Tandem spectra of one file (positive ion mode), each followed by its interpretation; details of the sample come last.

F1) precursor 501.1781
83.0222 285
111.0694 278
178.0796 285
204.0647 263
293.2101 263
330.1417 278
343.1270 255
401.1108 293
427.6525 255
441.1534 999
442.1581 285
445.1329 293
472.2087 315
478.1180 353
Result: Fragments with one fitting formula: 83.0222 C3H3N2O+. tR 219 s.

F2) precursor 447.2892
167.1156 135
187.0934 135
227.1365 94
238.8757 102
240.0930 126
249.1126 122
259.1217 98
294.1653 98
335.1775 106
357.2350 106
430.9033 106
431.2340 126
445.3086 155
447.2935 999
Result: Ion formula probably C21H44NaO8+. Another ion of the same compound would help confirm this. tR 243 s.

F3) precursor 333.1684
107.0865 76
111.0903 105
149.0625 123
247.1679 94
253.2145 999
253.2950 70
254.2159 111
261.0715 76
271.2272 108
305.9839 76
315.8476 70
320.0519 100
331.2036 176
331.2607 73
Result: Tentatively C12-ae1s (tentative), CCCCCCCCCCCCOCCOS(=O)(=O)O or a related isomer (C14H30O5S, [M+Na]+). Likely class: Organic sulfuric acids and derivatives. This scan alone may not settle the call. tR 352 s.
Structure candidates for C14H30O5S [M+Na]+, most likely first: 59% C12-ae1s (tentative), CCCCCCCCCCCCOCCOS(=O)(=O)O; 41% something else
Fragment ions: 253.2145 = C14H30NaO2+; 149.0625 = C6H13O2S+; 107.0865 = C8H11+

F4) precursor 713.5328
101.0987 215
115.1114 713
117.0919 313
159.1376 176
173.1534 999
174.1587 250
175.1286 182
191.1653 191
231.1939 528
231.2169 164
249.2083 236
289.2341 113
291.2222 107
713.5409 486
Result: Likely formula C37H76O12 ([M+H]+, ion C37H77O12+). Likely class: Organooxygen compounds. This scan alone may not settle the call. tR 423 s.
Structure candidates for C37H76O12 [M+H]+, most likely first: 18% CCCCOCC(C)OCC(C)OCC(C)OCC(C)OCC(C)OCC(C)OCC(C)OCC(C)OCC(C)OCC(C)OCC(C)O; 12% CCCCOC(C)COC(C)COC(C)COC(C)COC(C)COC(C)COC(C)COC(C)COC(C)COC(C)COC(C)CO; 70% something else
Fragment ions: 713.5409 = C37H77O12+ precursor; 289.2341 = C16H33O4+; 249.2083 = C13H29O4+; 231.1939 = C13H27O3+; 191.1653 = C10H23O3+; 173.1534 = C10H21O2+; 159.1376 = C9H19O2+; 117.0919 = C6H13O2+; 115.1114 = C7H15O+

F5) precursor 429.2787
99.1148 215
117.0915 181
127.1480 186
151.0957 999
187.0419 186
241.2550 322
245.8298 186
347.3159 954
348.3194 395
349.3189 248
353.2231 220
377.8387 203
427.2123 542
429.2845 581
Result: Ion formula probably C20H43O7S+. What was isolated is the M+2 isotope of that ion. tR 425 s.

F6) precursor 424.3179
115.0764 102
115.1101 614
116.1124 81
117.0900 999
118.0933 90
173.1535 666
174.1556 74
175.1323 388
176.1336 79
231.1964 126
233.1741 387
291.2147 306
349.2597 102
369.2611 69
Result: Formula candidates: C23H42N3O4+ (83% of fragment height). tR 452 s.

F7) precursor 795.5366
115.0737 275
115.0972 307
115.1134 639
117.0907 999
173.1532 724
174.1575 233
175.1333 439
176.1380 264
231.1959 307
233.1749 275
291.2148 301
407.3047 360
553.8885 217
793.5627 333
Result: Ion formula probably C39H80NaO14+. This scan alone may not settle the call. tR 495 s.
Structure candidates for C39H80O14 [M+Na]+, most likely first: 27% CC(O)COC(C)COC(C)COC(C)COC(C)COC(C)COC(C)COC(C)COC(C)COC(C)COC(C)COC(C)COC(C)CO; 73% something else
Fragment ions: 407.3047 = C21H43O7+; 291.2148 = C15H31O5+; 233.1749 = C12H25O4+; 231.1959 = C13H27O3+; 175.1333 = C9H19O3+; 173.1532 = C10H21O2+; 117.0907 = C6H13O2+; 115.1134 = C7H15O+; 115.0737 = C6H11O2+

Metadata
Species: Homo sapiens
Mass spectrometer: maXis
Material: skin swab, armpit
Time: Week 5
Method: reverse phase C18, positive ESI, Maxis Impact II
Clinical group: healthy
Title: Lululemon clothes study
MassIVE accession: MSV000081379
